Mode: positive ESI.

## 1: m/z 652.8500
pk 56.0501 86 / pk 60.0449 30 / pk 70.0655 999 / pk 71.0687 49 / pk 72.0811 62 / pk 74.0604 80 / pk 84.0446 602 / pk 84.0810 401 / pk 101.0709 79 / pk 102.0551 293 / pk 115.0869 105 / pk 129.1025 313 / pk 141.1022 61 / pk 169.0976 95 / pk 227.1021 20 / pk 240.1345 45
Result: By mass alone: 169.0976 C8H13N2O2+, 141.1022 C7H13N2O+, 129.1025 C6H13N2O+, 115.0869 C5H11N2O+, 102.0551 C4H8NO2+, 101.0709 C4H9N2O+, 84.0810 C5H10N+, 84.0446 C4H6NO+, 74.0604 C3H8NO+, 72.0811 C4H10N+, 70.0655 C4H8N+, 56.0501 C3H6N+. Commonly read as 84.0810 (lysine or pipecolate immonium), 84.0446 (glutamate or glutamine fragment), 70.0655 (proline immonium), though other structures fit. No formula scored well. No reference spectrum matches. Eluted at 179 s.

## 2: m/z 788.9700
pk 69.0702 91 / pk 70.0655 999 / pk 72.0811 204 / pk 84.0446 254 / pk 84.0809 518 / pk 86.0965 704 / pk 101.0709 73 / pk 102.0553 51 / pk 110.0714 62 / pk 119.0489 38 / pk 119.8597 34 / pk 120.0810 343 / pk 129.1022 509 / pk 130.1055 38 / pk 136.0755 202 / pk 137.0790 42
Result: By mass alone: 129.1022 C6H13N2O+, 120.0810 C8H10N+, 110.0714 C5H8N3+, 102.0553 C4H8NO2+, 101.0709 C4H9N2O+, 86.0965 C5H12N+, 84.0809 C5H10N+, 84.0446 C4H6NO+, 72.0811 C4H10N+, 70.0655 C4H8N+, 69.0702 C5H9+. Commonly read as 120.0810 (phenylalanine immonium), 86.0965 (leucine or isoleucine immonium), 84.0809 (lysine or pipecolate immonium), though other structures fit. No formula scored well. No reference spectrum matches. Eluted at 228 s.

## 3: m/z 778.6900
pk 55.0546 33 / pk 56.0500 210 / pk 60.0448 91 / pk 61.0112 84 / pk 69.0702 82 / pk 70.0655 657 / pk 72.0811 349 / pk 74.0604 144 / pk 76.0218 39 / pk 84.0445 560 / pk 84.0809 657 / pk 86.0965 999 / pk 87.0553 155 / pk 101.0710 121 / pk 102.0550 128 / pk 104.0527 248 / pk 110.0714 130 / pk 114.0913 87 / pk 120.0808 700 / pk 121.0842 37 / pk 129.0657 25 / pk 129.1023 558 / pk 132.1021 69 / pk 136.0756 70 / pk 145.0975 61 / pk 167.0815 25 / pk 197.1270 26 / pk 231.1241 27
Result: By mass alone: 145.0975 C6H13N2O2+, 136.0756 C8H10NO+, 132.1021 C6H14NO2+, 129.1023 C6H13N2O+, 120.0808 C8H10N+, 114.0913 C6H12NO+, 110.0714 C5H8N3+, 102.0550 C4H8NO2+, 101.0710 C4H9N2O+, 87.0553 C3H7N2O+, 86.0965 C5H12N+, 84.0809 C5H10N+, 84.0445 C4H6NO+, 74.0604 C3H8NO+, 72.0811 C4H10N+, 70.0655 C4H8N+, 69.0702 C5H9+, 60.0448 C2H6NO+, 56.0500 C3H6N+. Commonly read as 120.0808 (phenylalanine immonium), 86.0965 (leucine or isoleucine immonium), 84.0809 (lysine or pipecolate immonium), though other structures fit. No formula scored well. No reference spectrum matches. Eluted at 249 s.

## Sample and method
Source: Mus musculus
Acquired on: Q Exactive
Preparation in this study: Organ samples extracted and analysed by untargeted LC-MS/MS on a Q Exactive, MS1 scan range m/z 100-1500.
Material: brain
Sex: female
Title: ABX 3D Mouse Plates 22-28
Keywords: 3DMouse
Accession: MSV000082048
